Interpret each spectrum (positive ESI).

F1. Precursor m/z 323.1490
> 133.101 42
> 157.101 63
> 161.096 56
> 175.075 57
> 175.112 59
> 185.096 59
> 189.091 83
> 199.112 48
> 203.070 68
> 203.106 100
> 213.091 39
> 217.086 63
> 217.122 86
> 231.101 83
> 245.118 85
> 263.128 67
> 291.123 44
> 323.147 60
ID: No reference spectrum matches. No confident formula. Precursor loses CH4O to 291.123, C2H4O2 to 263.128, C6H10O5 to 161.096. Fragments with one fitting formula: 157.101 C12H13+, 133.101 C10H13+. Eluted at 6.7 min.

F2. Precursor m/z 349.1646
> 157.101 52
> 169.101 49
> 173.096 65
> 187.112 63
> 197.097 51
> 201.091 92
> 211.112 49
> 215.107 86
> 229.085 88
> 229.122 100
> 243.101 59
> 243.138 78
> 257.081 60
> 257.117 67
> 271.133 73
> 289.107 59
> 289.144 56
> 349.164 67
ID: Ion C19H25O6+, likely [M+H]+ of C19H24O6; structure open. Confidence 0.84. Eluted at 6.8 min.
Annotated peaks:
349.164: C19H25O6+ precursor
289.144: C17H21O4+ (loss of C2H4O2)
289.107: C16H17O5+ (loss of C3H8O)
271.133: C17H19O3+ (loss of C2H6O3)
257.117: C16H17O3+ (loss of C3H8O3)
243.138: C16H19O2+
243.101: C15H15O3+
229.122: C15H17O2+
215.107: C14H15O2+
211.112: C15H15O+
201.091: C13H13O2+
197.097: C14H13O+
187.112: C13H15O+
173.096: C12H13O+
169.101: C13H13+
157.101: C12H13+

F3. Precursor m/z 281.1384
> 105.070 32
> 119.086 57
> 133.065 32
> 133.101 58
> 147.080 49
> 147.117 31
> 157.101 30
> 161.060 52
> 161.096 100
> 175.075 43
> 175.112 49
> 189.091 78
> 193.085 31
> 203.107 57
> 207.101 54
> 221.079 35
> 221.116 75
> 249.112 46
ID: Ion C15H21O5+, likely [M+H]+ of C15H20O5; structure open. Confidence 0.87. Eluted at 6.8 min.
Annotated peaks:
249.112: C14H17O4+ (loss of CH4O)
207.101: C12H15O3+ (loss of C3H6O2)
203.107: C13H15O2+ (loss of C2H6O3)
189.091: C12H13O2+ (loss of C3H8O3)
175.112: C12H15O+
175.075: C11H11O2+
161.096: C11H13O+
161.060: C10H9O2+
157.101: C12H13+
147.117: C11H15+
147.080: C10H11O+
133.101: C10H13+
133.065: C9H9O+
119.086: C9H11+
105.070: C8H9+

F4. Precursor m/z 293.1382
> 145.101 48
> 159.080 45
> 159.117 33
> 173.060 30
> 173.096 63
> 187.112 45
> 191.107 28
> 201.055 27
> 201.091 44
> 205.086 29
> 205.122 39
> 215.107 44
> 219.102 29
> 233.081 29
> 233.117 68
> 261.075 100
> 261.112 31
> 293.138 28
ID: Ion formula C16H21O5+; adduct and structure open. Confidence 1.00. Eluted at 6.8 min.
Annotated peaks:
293.138: C16H21O5+ precursor
261.112: C15H17O4+ (loss of CH4O)
233.117: C14H17O3+ (loss of C2H4O2)
233.081: C13H13O4+ (loss of C3H8O)
219.102: C13H15O3+ (loss of C3H6O2)
215.107: C14H15O2+ (loss of C2H6O3)
205.122: C13H17O2+ (loss of C3H4O3)
205.086: C12H13O3+ (loss of C4H8O2)
201.091: C13H13O2+ (loss of C3H8O3)
191.107: C12H15O2+
187.112: C13H15O+
173.096: C12H13O+
173.060: C11H9O2+
159.117: C12H15+
159.080: C11H11O+
145.101: C11H13+

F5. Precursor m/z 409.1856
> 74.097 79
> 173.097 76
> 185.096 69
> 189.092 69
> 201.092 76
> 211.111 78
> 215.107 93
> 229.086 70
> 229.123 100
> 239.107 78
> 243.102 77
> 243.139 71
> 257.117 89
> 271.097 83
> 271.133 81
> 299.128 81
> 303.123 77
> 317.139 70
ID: Ion formula probably C21H29O8+. Confidence 0.83. Eluted at 6.8 min.
Annotated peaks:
317.139: C18H21O5+ (loss of C3H8O3)
303.123: C17H19O5+
299.128: C18H19O4+
271.133: C17H19O3+
257.117: C16H17O3+
243.139: C16H19O2+
243.102: C15H15O3+
229.123: C15H17O2+
229.086: C14H13O3+
215.107: C14H15O2+
211.111: C15H15O+
201.092: C13H13O2+
189.092: C12H13O2+
185.096: C13H13O+
173.097: C12H13O+

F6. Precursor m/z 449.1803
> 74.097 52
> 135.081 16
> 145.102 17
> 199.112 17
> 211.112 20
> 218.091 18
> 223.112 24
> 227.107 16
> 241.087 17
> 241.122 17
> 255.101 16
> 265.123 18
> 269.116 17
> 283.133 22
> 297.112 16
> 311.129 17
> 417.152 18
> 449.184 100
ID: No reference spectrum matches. No confident formula. Precursor loses C6H12O6 to 269.116. Fragments with one fitting formula: 145.102 C11H13+, 135.081 C9H11O+. Eluted at 6.8 min.

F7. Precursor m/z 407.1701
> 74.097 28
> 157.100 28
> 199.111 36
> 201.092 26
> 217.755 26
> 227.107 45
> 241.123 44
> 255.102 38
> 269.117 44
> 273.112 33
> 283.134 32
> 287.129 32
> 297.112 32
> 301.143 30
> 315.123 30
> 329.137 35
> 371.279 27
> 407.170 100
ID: Ion C21H27O8+, likely [M+H]+ of C21H26O8; structure open. Confidence 0.89. Eluted at 6.9 min.
Annotated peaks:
407.170: C21H27O8+ precursor
315.123: C18H19O5+ (loss of C3H8O3)
301.143: C18H21O4+
297.112: C18H17O4+
287.129: C17H19O4+
283.134: C18H19O3+
273.112: C16H17O4+
269.117: C17H17O3+
255.102: C16H15O3+
241.123: C16H17O2+
227.107: C15H15O2+
201.092: C13H13O2+
199.111: C14H15O+

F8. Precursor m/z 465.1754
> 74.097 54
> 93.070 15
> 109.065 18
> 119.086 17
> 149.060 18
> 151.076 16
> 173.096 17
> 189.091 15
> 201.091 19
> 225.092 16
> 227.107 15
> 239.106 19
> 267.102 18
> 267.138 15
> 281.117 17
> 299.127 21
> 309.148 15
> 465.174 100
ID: Ion formula probably C23H29O10+. Confidence 0.57. Eluted at 6.9 min.
Annotated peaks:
465.174: C23H29O10+ precursor
309.148: C20H21O3+
299.127: C18H19O4+
281.117: C18H17O3+
267.138: C18H19O2+
267.102: C17H15O3+
239.106: C16H15O2+
227.107: C15H15O2+
225.092: C15H13O2+
201.091: C13H13O2+
189.091: C12H13O2+
173.096: C12H13O+
151.076: C9H11O2+
149.060: C9H9O2+
119.086: C9H11+
109.065: C7H9O+
93.070: C7H9+

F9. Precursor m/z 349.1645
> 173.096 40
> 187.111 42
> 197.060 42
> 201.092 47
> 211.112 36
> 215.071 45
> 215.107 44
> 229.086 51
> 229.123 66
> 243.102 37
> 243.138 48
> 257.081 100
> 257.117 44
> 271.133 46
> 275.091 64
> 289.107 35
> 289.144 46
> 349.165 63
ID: Ion C19H25O6+, likely [M+H]+ of C19H24O6; structure open. Confidence 0.83. Eluted at 6.9 min.
Annotated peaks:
349.165: C19H25O6+ precursor
289.144: C17H21O4+ (loss of C2H4O2)
289.107: C16H17O5+ (loss of C3H8O)
275.091: C15H15O5+ (loss of C4H10O)
271.133: C17H19O3+ (loss of C2H6O3)
257.117: C16H17O3+ (loss of C3H8O3)
243.138: C16H19O2+
243.102: C15H15O3+
229.123: C15H17O2+
229.086: C14H13O3+
215.107: C14H15O2+
215.071: C13H11O3+
211.112: C15H15O+
201.092: C13H13O2+
187.111: C13H15O+
173.096: C12H13O+

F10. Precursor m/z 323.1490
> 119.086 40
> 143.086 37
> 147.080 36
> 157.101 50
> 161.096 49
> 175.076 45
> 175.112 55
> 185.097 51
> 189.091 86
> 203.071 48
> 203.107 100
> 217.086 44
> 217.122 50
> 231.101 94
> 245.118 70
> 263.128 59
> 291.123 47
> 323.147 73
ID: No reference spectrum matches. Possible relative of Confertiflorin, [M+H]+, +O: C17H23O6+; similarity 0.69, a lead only. Ranked ion formulas (unconfirmed): C17H23O6+, score 0.79. If right, neutral C17H22O6, [M+H]+. If C17H23O6+: peaks explained: 291.123 C16H19O5+, 263.128 C15H19O4+, 245.118 C15H17O3+, 231.101 C14H15O3+, 217.122 C14H17O2+, 217.086 C13H13O3+, 203.107 C13H15O2+, 203.071 C12H11O3+, 189.091 C12H13O2+, 185.097 C13H13O+, 175.112 C12H15O+, 175.076 C11H11O2+, 161.096 C11H13O+, 157.101 C12H13+, 147.080 C10H11O+, 143.086 C11H11+, 119.086 C9H11+. Precursor loses CH4O to 291.123, C2H4O2 to 263.128, C6H10O5 to 161.096, C6H12O6 to 143.086. Eluted at 6.9 min.

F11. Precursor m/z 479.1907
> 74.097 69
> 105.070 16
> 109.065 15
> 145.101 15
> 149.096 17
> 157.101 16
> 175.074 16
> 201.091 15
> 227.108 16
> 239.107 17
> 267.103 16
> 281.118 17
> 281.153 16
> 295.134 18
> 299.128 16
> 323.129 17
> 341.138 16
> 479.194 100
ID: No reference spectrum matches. No confident formula. Precursor loses C6H12O6 to 299.128. Fragments with one fitting formula: 157.101 C12H13+, 149.096 C10H13O+, 145.101 C11H13+, 109.065 C7H9O+, 105.070 C8H9+. Eluted at 7.1 min.

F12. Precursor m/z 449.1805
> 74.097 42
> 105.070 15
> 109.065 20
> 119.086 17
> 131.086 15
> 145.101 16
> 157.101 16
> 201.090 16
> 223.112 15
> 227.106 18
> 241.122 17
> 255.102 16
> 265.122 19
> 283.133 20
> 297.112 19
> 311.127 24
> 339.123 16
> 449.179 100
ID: Ion formula probably C23H29O9+. Confidence 0.55. Eluted at 7.1 min.
Annotated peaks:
449.179: C23H29O9+ precursor
339.123: C20H19O5+
283.133: C18H19O3+
265.122: C18H17O2+
255.102: C16H15O3+
241.122: C16H17O2+
223.112: C16H15O+
201.090: C13H13O2+
157.101: C12H13+
145.101: C11H13+
131.086: C10H11+
119.086: C9H11+
109.065: C7H9O+
105.070: C8H9+

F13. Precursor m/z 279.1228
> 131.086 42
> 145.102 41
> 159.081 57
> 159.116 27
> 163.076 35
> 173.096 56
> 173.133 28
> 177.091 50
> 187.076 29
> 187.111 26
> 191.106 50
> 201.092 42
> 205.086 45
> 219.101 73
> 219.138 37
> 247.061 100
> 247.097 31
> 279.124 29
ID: Ion formula C15H19O5+; adduct and structure open. Confidence 1.00. Eluted at 7.1 min.
Annotated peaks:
279.124: C15H19O5+ precursor
247.097: C14H15O4+ (loss of CH4O)
219.101: C13H15O3+ (loss of C2H4O2)
205.086: C12H13O3+ (loss of C3H6O2)
201.092: C13H13O2+ (loss of C2H6O3)
191.106: C12H15O2+ (loss of C3H4O3)
187.111: C13H15O+ (loss of C2H4O4)
187.076: C12H11O2+ (loss of C3H8O3)
177.091: C11H13O2+
173.133: C13H17+
173.096: C12H13O+
163.076: C10H11O2+
159.116: C12H15+
159.081: C11H11O+
145.102: C11H13+
131.086: C10H11+

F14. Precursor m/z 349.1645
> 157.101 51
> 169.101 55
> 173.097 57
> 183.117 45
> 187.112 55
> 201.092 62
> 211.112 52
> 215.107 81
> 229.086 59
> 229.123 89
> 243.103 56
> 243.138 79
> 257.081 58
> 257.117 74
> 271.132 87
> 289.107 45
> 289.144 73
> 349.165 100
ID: Ion C19H25O6+, likely [M+H]+ of C19H24O6; structure open. Confidence 0.84. Eluted at 7.2 min.
Annotated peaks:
349.165: C19H25O6+ precursor
289.144: C17H21O4+ (loss of C2H4O2)
289.107: C16H17O5+ (loss of C3H8O)
257.117: C16H17O3+ (loss of C3H8O3)
243.138: C16H19O2+
243.103: C15H15O3+
229.123: C15H17O2+
229.086: C14H13O3+
215.107: C14H15O2+
211.112: C15H15O+
201.092: C13H13O2+
187.112: C13H15O+
183.117: C14H15+
173.097: C12H13O+
169.101: C13H13+
157.101: C12H13+

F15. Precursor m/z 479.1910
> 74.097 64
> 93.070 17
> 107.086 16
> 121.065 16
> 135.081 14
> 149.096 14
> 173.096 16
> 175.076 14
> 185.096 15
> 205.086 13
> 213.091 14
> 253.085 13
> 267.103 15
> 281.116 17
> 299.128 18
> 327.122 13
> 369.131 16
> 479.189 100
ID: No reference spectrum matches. No confident formula. Precursor loses C6H12O6 to 299.128. Fragments with one fitting formula: 149.096 C10H13O+, 135.081 C9H11O+, 121.065 C8H9O+, 107.086 C8H11+, 93.070 C7H9+. Eluted at 7.2 min.

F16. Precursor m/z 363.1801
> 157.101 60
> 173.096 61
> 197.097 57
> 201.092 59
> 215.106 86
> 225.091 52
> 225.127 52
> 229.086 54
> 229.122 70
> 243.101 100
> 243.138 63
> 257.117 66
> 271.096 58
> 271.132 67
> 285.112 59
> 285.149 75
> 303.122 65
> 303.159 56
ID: Ion C20H27O6+, likely [M+H]+ of C20H26O6; structure open. Confidence 0.88. Eluted at 7.2 min.
Annotated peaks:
303.159: C18H23O4+ (loss of C2H4O2)
285.149: C18H21O3+ (loss of C2H6O3)
285.112: C17H17O4+ (loss of C3H10O2)
271.132: C17H19O3+ (loss of C3H8O3)
257.117: C16H17O3+
243.138: C16H19O2+
243.101: C15H15O3+
229.122: C15H17O2+
229.086: C14H13O3+
225.127: C16H17O+
215.106: C14H15O2+
201.092: C13H13O2+
197.097: C14H13O+
173.096: C12H13O+
157.101: C12H13+

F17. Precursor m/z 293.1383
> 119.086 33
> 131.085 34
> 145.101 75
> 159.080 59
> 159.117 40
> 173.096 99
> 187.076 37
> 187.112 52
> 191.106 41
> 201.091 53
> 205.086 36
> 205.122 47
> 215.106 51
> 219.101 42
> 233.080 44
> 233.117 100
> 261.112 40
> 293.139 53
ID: Ion formula C16H21O5+; adduct and structure open. Confidence 1.00. Eluted at 7.2 min.
Annotated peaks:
293.139: C16H21O5+ precursor
261.112: C15H17O4+ (loss of CH4O)
215.106: C14H15O2+ (loss of C2H6O3)
205.122: C13H17O2+ (loss of C3H4O3)
205.086: C12H13O3+ (loss of C4H8O2)
201.091: C13H13O2+ (loss of C3H8O3)
191.106: C12H15O2+
187.112: C13H15O+
187.076: C12H11O2+
173.096: C12H13O+
159.117: C12H15+
159.080: C11H11O+
145.101: C11H13+
131.085: C10H11+
119.086: C9H11+

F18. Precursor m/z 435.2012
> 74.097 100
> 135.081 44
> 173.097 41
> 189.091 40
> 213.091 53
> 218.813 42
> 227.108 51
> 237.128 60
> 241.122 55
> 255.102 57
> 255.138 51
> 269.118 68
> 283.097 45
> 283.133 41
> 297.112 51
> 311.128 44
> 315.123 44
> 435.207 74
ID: Ion formula probably C23H31O8+. Confidence 0.57. Eluted at 7.3 min.
Annotated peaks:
435.207: C23H31O8+ precursor
315.123: C18H19O5+
283.133: C18H19O3+
269.118: C17H17O3+
255.138: C17H19O2+
255.102: C16H15O3+
241.122: C16H17O2+
237.128: C17H17O+
227.108: C15H15O2+
213.091: C14H13O2+
189.091: C12H13O2+
173.097: C12H13O+
135.081: C9H11O+

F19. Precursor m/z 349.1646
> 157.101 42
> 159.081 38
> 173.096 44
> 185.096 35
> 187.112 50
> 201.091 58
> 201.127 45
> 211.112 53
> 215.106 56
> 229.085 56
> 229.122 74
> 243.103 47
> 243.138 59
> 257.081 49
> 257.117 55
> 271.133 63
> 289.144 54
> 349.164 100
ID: Ion C19H25O6+, likely [M+H]+ of C19H24O6; structure open. Confidence 0.83. Eluted at 7.3 min.
Annotated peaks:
349.164: C19H25O6+ precursor
289.144: C17H21O4+ (loss of C2H4O2)
271.133: C17H19O3+ (loss of C2H6O3)
257.117: C16H17O3+ (loss of C3H8O3)
243.138: C16H19O2+
243.103: C15H15O3+
229.122: C15H17O2+
229.085: C14H13O3+
215.106: C14H15O2+
211.112: C15H15O+
201.091: C13H13O2+
187.112: C13H15O+
185.096: C13H13O+
173.096: C12H13O+
159.081: C11H11O+
157.101: C12H13+

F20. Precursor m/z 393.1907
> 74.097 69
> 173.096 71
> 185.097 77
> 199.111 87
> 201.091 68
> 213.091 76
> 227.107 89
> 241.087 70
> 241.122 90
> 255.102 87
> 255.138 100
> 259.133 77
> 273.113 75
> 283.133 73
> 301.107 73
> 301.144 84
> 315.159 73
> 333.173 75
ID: Ion C21H29O7+, likely [M+H]+ of C21H28O7; structure open. Confidence 0.75. Eluted at 7.4 min.
Annotated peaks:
315.159: C19H23O4+ (loss of C2H6O3)
301.144: C18H21O4+ (loss of C3H8O3)
283.133: C18H19O3+
273.113: C16H17O4+
259.133: C16H19O3+
255.138: C17H19O2+
241.122: C16H17O2+
227.107: C15H15O2+
213.091: C14H13O2+
201.091: C13H13O2+
199.111: C14H15O+
185.097: C13H13O+
173.096: C12H13O+

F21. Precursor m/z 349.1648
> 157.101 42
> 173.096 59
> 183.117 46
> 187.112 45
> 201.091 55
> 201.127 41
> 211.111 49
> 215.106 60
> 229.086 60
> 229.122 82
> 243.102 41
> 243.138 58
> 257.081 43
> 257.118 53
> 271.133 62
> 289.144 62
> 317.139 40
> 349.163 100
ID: Ion C19H25O6+, likely [M+H]+ of C19H24O6; structure open. Confidence 0.84. Eluted at 7.4 min.
Annotated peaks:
349.163: C19H25O6+ precursor
317.139: C18H21O5+ (loss of CH4O)
289.144: C17H21O4+ (loss of C2H4O2)
271.133: C17H19O3+ (loss of C2H6O3)
257.118: C16H17O3+ (loss of C3H8O3)
243.138: C16H19O2+
243.102: C15H15O3+
229.122: C15H17O2+
229.086: C14H13O3+
215.106: C14H15O2+
211.111: C15H15O+
201.127: C14H17O+
201.091: C13H13O2+
187.112: C13H15O+
183.117: C14H15+
173.096: C12H13O+
157.101: C12H13+

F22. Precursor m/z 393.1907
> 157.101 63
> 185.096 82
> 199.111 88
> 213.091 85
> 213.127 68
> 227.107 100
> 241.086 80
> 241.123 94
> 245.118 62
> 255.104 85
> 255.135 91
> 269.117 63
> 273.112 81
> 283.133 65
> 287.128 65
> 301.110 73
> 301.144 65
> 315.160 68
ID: Ion C21H29O7+, likely [M+H]+ of C21H28O7; structure open. Confidence 0.81. Eluted at 7.4 min.
Annotated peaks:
315.160: C19H23O4+ (loss of C2H6O3)
301.144: C18H21O4+ (loss of C3H8O3)
287.128: C17H19O4+
283.133: C18H19O3+
273.112: C16H17O4+
245.118: C15H17O3+
241.123: C16H17O2+
227.107: C15H15O2+
213.127: C15H17O+
213.091: C14H13O2+
199.111: C14H15O+
185.096: C13H13O+
157.101: C12H13+

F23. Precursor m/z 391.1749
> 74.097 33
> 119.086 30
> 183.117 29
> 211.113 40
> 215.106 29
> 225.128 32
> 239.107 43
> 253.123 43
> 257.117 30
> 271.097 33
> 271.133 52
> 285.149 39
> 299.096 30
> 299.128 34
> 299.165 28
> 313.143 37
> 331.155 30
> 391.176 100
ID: Ion C21H27O7+, likely [M+H]+ of C21H26O7; structure open. Confidence 0.83. Eluted at 7.5 min.
Annotated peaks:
391.176: C21H27O7+ precursor
331.155: C19H23O5+ (loss of C2H4O2)
313.143: C19H21O4+ (loss of C2H6O3)
299.165: C19H23O3+ (loss of C2H4O4)
299.128: C18H19O4+ (loss of C3H8O3)
285.149: C18H21O3+
271.133: C17H19O3+
271.097: C16H15O4+
257.117: C16H17O3+
253.123: C17H17O2+
239.107: C16H15O2+
225.128: C16H17O+
215.106: C14H15O2+
211.113: C15H15O+
183.117: C14H15+
119.086: C9H11+

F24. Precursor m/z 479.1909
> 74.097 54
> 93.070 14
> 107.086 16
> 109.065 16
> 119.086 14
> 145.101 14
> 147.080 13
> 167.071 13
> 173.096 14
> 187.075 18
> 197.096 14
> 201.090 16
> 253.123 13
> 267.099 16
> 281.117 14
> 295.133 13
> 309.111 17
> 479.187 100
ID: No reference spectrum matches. No confident formula. Fragments with one fitting formula: 167.071 C9H11O3+, 147.080 C10H11O+, 145.101 C11H13+, 119.086 C9H11+, 109.065 C7H9O+, 107.086 C8H11+, 93.070 C7H9+. Eluted at 7.6 min.

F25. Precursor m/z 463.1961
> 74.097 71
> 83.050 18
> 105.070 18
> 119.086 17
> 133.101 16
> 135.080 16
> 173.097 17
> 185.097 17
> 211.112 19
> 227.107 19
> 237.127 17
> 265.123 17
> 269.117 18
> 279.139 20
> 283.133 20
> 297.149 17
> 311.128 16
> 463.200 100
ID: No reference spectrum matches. No confident formula. Precursor loses C6H12O6 to 283.133. Fragments with one fitting formula: 135.080 C9H11O+, 133.101 C10H13+, 119.086 C9H11+, 105.070 C8H9+, 83.050 C5H7O+. Eluted at 7.6 min.

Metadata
Source given for the study: environmental samples
Instrument: Q Exactive HF
Preparation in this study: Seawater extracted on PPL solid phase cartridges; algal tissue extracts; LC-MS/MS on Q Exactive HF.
Extract: PPL solid phase extraction
Setting: kelp forest site 1
Water position: Mid_water
Material: seawater dissolved organic matter
Data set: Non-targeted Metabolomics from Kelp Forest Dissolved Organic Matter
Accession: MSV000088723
